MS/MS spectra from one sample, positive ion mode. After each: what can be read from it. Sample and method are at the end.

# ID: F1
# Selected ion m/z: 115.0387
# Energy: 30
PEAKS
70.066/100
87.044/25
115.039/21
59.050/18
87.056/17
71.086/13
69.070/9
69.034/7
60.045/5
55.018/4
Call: By mass alone: 87.044 C4H7O2+. The spectrum may be mixed. RT 3.9 min.

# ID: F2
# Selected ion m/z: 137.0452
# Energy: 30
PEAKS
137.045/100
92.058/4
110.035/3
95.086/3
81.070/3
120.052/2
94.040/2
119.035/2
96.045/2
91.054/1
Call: Ion C5H5N4O+, likely [M+H]+ of C5H4N4O; structure open. RT 3.9 min.

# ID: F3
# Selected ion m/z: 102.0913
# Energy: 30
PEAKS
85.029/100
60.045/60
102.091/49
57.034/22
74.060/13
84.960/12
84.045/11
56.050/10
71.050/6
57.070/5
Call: Composition C5H12NO+; not identified further. RT 3.9 min.

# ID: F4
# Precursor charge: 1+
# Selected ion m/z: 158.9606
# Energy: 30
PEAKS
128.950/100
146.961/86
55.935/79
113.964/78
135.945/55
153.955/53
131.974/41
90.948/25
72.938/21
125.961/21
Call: Reads as inorganic or metal-containing ion. Confidence 0.80. RT 3.9 min.

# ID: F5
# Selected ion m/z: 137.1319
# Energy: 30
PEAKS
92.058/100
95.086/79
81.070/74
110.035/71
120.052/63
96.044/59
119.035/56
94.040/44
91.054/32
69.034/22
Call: Ion formula probably C10H17+. The spectrum may be mixed. RT 3.9 min.

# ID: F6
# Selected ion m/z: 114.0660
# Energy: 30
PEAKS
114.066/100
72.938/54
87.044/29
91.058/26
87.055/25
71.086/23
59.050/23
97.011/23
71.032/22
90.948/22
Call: Ion formula probably C4H8N3O+. A better scan would help confirm this. The spectrum may be mixed. RT 3.9 min.

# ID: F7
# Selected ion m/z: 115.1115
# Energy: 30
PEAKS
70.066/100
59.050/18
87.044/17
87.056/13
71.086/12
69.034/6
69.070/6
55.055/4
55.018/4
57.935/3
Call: Mass differences fit C4H8 to 59.050. By mass alone: 71.086 C5H11+, 70.066 C4H8N+. Commonly read as 70.066 (proline immonium), though other structures fit. RT 3.9 min.

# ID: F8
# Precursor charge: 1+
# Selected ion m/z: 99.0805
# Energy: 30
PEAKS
81.070/100 (C6H9+ (H2O lost))
99.081/19 (C6H11O+ precursor)
79.055/19
55.055/13 (C4H7+ (C2H4O lost))
82.073/5
57.034/4
83.013/4
71.050/3
72.045/3
53.039/3
Call: Ion C6H11O+, likely [M+H]+ of C6H10O; structure open. Confidence 0.79. RT 3.9 min.
Structure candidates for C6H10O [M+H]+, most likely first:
  Cyclohexanone, O=C1CCCCC1 (0.25)
  3-methylcyclopentanone, CC1CCC(=O)C1 (0.08)
  4-hexen-3-one, CC=CC(=O)CC (0.07)
  not listed (0.60)

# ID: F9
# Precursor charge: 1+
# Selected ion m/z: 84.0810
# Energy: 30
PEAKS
56.050/100 (C3H6N+ (C2H4 lost))
84.081/29 (C5H10N+ precursor)
67.055/28 (C5H7+ (NH3 lost))
57.034/20
57.070/17 (C4H9+ (HCN lost))
53.003/15
56.965/5
Call: Ion C5H10N+, likely [M+H]+ of C5H9N; structure open. Confidence 0.72. RT 4.0 min.
Structure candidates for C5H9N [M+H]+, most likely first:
  Pentanenitrile, CCCCC#N (0.31)
  2-methyl-3-methylideneazetidine, C=C1CNC1C (0.04)
  not listed (0.65)

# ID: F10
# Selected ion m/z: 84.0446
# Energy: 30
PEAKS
84.045/100 (C4H6NO+ precursor)
56.050/20 (C3H6N+ (CO lost))
67.055/5
57.034/5 (C3H5O+ (HCN lost))
53.003/3 (C3HO+ (CH5N lost))
57.070/3
56.965/2
55.055/1
57.053/1
65.039/1
Call: Ion C4H6NO+, likely [M+H]+ of C4H5NO; structure open. Confidence 0.75. The spectrum may be mixed. RT 4.0 min.

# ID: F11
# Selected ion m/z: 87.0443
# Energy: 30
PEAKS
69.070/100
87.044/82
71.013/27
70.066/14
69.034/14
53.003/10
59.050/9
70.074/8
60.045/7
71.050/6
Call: By mass alone: 71.013 C3H3O2+, 69.034 C4H5O+. The spectrum may be mixed. RT 4.0 min.

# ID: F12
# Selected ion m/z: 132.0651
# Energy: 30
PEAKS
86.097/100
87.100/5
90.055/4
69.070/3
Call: Ion formula probably C5H10NO3+. Another ion of the same compound would help confirm this. Much of the strong signal is not assigned to this ion. The spectrum may be mixed. RT 4.0 min.

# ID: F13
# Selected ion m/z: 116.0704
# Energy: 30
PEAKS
70.066/100 (C4H8N+ pyrrolinium (proline/pyrrolidine immonium))
116.070/29 (C5H10NO2+ precursor)
71.069/4
60.045/4
71.050/4
57.034/3
74.938/3
88.076/2
57.071/2
72.045/2
Call: Likely Proline, O=C(O)C1CCCN1 (C5H9NO2, [M+H]+). Confidence 0.88. RT 4.0 min.
Structure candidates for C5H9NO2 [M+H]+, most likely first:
  Proline, O=C(O)C1CCCN1 (0.88)
  not listed (0.12)

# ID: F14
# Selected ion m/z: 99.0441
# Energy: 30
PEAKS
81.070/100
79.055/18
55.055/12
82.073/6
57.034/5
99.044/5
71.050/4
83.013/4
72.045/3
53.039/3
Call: Ion C5H7O2+, likely [M+H]+ of C5H6O2; structure open. Much of the strong signal is not assigned to this ion. The spectrum may be mixed. RT 4.0 min.

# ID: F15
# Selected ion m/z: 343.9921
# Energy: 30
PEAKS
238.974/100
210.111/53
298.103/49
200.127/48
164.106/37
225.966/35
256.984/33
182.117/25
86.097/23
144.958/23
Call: By mass alone: 86.097 C5H12N+. Commonly read as 86.097 (leucine or isoleucine immonium), though other structures fit. The spectrum may be mixed. RT 4.0 min.

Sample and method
Source: Homo sapiens
Strain: RKO
Genotype: SIRT3 knockdown (shSIRT3)
Treatment: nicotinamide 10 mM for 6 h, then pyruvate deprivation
Method: positive mode, HSS T3 reversed phase
Time: 72 h pyruvate deprivation
Material: colorectal cancer cells
Data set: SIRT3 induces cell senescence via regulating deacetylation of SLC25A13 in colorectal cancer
